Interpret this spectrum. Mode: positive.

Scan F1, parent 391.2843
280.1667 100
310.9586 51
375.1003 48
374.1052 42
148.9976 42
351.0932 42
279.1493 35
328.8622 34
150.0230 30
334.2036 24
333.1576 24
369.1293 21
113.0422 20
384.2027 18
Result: Tentative composition C24H39O4+. Much of the strong signal is not assigned to this ion. It comes off at 0.9 min.

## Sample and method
Sample origin: Homo sapiens
Mass spectrometer: LTQ Orbitrap Velos
Sample: strain: Huh7 cell line; material: cultured cells (lipid extract); treatment: Zika virus infection; method: positive ion mode lipidomics, LC-MS/MS; time: 24 h post infection
Data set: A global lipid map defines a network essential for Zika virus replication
